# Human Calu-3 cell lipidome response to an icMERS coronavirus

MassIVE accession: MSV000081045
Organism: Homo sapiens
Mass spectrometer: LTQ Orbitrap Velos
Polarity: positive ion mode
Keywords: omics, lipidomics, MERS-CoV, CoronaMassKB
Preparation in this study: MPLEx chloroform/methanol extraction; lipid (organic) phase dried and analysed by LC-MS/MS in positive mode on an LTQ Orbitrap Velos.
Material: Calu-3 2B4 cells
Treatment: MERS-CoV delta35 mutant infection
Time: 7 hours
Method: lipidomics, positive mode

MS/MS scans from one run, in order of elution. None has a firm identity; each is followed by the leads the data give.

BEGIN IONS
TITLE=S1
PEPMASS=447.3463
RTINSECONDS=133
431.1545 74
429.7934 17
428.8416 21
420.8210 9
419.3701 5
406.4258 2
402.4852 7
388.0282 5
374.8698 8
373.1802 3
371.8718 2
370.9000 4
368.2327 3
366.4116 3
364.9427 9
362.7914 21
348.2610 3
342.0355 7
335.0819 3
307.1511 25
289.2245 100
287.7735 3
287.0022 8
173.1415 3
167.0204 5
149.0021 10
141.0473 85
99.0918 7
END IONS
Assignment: Tentative composition C28H47O4+. This scan alone may not settle the call. Some main peaks are unassigned, so the spectrum may be mixed.

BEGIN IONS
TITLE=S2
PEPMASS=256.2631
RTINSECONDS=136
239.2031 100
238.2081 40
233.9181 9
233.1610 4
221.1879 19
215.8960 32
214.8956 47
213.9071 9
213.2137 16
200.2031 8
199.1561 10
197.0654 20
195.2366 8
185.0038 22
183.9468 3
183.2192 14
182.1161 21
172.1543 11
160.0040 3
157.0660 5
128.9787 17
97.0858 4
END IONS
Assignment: Tentative composition C16H34NO+. This scan alone may not settle the call. Some main peaks are unassigned, so the spectrum may be mixed.

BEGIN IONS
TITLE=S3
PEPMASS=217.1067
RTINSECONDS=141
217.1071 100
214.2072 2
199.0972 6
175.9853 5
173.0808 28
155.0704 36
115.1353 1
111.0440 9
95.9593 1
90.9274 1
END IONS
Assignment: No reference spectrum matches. Candidate ion formulas, none certain: C10H17O5+ 0.87. If right, neutral C10H16O5, [M+H]+. Under C10H17O5+: peaks explained: 199.0972 C10H15O4+, 173.0808 C8H13O4+, 155.0704 C8H11O3+, 111.0440 C6H7O2+. Neutral losses: H2O to 199.0972.

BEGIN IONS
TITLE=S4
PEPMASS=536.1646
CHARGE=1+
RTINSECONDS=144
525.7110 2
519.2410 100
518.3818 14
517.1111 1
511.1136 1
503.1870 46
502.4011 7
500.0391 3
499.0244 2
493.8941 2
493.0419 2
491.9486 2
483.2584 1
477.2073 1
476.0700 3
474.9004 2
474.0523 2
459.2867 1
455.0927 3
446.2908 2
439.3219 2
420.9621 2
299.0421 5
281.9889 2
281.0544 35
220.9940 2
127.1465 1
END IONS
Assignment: Likely siloxane background ion. This scan alone may not settle the call. Confidence 0.93.

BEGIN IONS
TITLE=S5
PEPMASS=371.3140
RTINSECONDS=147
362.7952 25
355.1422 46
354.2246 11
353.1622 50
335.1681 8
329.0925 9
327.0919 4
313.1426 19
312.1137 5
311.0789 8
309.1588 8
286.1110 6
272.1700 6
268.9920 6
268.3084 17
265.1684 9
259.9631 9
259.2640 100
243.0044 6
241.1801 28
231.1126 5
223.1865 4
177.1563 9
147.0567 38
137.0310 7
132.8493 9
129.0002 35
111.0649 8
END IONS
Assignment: Tentative composition C22H43O4+. Some main peaks are unassigned, so the spectrum may be mixed.

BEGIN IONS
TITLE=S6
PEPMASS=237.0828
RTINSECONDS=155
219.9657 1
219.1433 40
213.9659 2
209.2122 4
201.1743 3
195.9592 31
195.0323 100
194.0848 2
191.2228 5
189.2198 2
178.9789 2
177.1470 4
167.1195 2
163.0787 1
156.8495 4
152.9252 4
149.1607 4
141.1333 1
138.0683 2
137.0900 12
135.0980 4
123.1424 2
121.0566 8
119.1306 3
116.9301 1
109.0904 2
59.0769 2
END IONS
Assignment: Likely calcium adduct ion: CaC8H21O3S+. This scan alone may not settle the call. Confidence 0.91.

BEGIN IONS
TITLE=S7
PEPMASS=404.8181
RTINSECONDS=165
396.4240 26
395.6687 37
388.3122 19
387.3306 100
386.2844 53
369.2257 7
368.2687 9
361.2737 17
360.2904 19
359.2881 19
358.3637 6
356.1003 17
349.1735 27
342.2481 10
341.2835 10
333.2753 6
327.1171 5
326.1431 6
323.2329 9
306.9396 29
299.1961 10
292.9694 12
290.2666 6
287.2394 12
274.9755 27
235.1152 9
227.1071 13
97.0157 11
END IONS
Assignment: Likely inorganic or metal-containing ion. This scan alone may not settle the call. Confidence 0.78.

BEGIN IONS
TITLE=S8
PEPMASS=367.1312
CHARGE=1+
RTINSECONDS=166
349.1497 1
335.1257 18
232.0319 6
208.0681 19
176.1018 1
160.0028 100
113.9819 4 C3NO4+
END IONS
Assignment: Tentatively COC(=O)C(NC(=O)Cc1ccccc1)C1NC(C(=O)O)C(C)(C)S1 (C17H22N2O5S, [M+H]+). This scan alone may not settle the call. Confidence 0.67.
Chance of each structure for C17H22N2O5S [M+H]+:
  COC(=O)C(NC(=O)Cc1ccccc1)C1NC(C(=O)O)C(C)(C)S1, p=0.67
  something else, p=0.33

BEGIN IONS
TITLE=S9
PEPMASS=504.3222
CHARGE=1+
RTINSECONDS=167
487.2972 20 C29H44O4P+
431.2342 69 C25H36O4P+
375.1721 100 C21H28O4P+
319.1093 7 C17H20O4P+
END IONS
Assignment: Tentative composition C29H47NO4P+. Confidence 0.59.
Chance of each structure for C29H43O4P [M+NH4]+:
  CC(C)(C)c1cc2c(c(C(C)(C)C)c1)OP(=O)(O)Oc1c(cc(C(C)(C)C)cc1C(C)(C)C)C2, p=0.47
  something else, p=0.53

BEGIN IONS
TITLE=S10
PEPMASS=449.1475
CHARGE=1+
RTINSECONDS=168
449.1490 11 precursor
393.0863 100 C15H23O8P2+
337.0237 57 C11H15O8P2+
260.9923 8 C5H11O8P2+
163.0157 1
147.1170 1
END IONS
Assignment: Tentative composition C19H31O8P2+. This scan alone may not settle the call. Confidence 0.71.
Chance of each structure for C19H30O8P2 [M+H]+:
  CC(C)(C)c1ccc(OP2(=O)OCC3(COP(=O)(O)OC3)CO2)c(C(C)(C)C)c1, p=0.32
  something else, p=0.68

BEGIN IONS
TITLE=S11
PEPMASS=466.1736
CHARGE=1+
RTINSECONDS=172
449.1487 3
410.1122 2
409.1167 2
393.0861 100 C15H23O8P2+
363.0815 1
337.0237 54 C11H15O8P2+
260.9907 1
180.0496 2
179.0467 11 C6H12O4P+
175.0153 1
163.0154 1
160.0429 1
147.1164 2
132.1015 1
126.0217 3
END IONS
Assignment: Tentative composition C19H34NO8P2+. Another ion of the same compound would help confirm this. Confidence 0.51.

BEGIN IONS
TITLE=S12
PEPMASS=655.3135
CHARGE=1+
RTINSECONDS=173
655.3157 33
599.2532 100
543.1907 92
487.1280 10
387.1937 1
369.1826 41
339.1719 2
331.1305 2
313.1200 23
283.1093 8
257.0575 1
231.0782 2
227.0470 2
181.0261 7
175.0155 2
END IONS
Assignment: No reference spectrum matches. Candidate ion formulas, none certain: C40H44N2NaO5+ 0.18. Neutral losses: C4H8 to 599.2532.

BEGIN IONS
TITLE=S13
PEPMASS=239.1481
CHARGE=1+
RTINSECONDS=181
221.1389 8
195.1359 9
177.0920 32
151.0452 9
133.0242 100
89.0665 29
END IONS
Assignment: The ion is C10H23O6+. This scan alone may not settle the call. Some main peaks are unassigned, so the spectrum may be mixed.

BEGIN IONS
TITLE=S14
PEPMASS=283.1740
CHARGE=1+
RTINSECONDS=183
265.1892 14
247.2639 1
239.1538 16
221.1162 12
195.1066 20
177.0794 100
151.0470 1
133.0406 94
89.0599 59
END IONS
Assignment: The ion is C12H27O7+. Some main peaks are unassigned, so the spectrum may be mixed.

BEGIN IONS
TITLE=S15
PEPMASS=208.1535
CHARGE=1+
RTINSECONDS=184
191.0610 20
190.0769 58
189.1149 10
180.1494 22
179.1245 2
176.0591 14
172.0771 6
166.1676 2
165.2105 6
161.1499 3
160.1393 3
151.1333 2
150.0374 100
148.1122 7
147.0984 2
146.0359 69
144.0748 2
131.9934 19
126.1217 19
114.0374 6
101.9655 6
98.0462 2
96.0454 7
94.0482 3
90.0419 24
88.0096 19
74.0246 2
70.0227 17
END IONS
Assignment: Tentative composition C9H22NO4+. This scan alone may not settle the call. Some main peaks are unassigned, so the spectrum may be mixed.

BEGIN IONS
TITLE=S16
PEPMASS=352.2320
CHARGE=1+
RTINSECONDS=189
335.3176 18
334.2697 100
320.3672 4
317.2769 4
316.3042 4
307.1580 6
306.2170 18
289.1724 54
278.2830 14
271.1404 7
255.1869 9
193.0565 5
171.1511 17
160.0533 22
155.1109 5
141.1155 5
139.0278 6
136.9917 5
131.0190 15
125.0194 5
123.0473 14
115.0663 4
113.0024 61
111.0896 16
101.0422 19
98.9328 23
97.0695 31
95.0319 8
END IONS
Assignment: The ion is C16H34NO7+. This scan alone may not settle the call. Some main peaks are unassigned, so the spectrum may be mixed.

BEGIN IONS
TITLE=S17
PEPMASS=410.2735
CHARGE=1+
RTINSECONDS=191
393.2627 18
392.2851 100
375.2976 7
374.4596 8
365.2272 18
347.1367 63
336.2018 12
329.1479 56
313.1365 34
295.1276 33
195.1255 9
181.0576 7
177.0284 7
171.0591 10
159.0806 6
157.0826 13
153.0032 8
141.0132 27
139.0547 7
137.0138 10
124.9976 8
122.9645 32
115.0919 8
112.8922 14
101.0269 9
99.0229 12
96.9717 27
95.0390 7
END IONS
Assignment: Tentative composition C19H40NO8+. This scan alone may not settle the call. Some main peaks are unassigned, so the spectrum may be mixed.

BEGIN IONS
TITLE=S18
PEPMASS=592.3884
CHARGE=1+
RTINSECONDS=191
575.3832 3
564.3730 2
480.8160 2
437.6950 2
415.1246 2
353.1018 2
282.8215 2
231.1581 3
195.1222 5 C8H19O5+
187.1331 14 C10H19O3+
177.1119 24 C8H17O4+
175.0964 4 C8H15O4+
161.0797 4
143.1066 18 C8H15O2+
133.0858 100 C6H13O3+
131.0704 5 C6H11O3+
122.0452 2
117.0546 5 C5H9O3+
114.0665 3
107.0697 2
99.0801 13 C6H11O+
99.0437 25 C5H7O2+
END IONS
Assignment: Tentative composition C26H58NO13+. Confidence 0.62.

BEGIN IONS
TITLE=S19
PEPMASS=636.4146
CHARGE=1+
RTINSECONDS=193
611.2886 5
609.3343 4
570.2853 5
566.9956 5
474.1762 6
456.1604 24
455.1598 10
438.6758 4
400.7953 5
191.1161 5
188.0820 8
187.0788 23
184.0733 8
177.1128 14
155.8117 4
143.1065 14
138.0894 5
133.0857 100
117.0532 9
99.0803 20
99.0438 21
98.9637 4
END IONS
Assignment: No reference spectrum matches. Formula: undetermined. Small ions: 143.1065 C8H15O2+, 133.0857 C6H13O3+, 99.0803 C6H11O+, 99.0438 C5H7O2+. Possible markers: 133.0857 (polyethylene glycol unit).
